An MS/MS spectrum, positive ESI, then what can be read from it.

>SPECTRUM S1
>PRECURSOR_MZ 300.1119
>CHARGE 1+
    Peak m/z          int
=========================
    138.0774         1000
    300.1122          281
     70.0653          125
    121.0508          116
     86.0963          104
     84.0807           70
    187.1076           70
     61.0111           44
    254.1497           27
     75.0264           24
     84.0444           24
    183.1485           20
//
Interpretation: Tentative composition C11H18N5O3S+. A better scan would help confirm this. (p = 0.73). RT 0.7 min.
Ranked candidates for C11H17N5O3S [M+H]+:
  0.12 CSCC1OC(n2cnc3c2NCN=C3N)C(O)C1O (in silico)
  0.88 something else
Peaks:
  61.0111 C2H5S+
  70.0653 C4H8N+
  84.0807 C5H10N+
  86.0963 C5H12N+
  121.0508 C5H5N4+
  138.0774 C5H8N5+
  187.1076 C8H15N2O3+
  300.1122 C11H18N5O3S+ precursor

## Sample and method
Source given for the study: C57BL/6N
MS platform: Q Exactive
Method: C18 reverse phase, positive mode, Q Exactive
Material: control food
Extract: methanol-water (1:1)
Latitude and longitude as deposited: 42.06 N, 87.67 W
Time: post stress
Study: ONR Primary - Stool
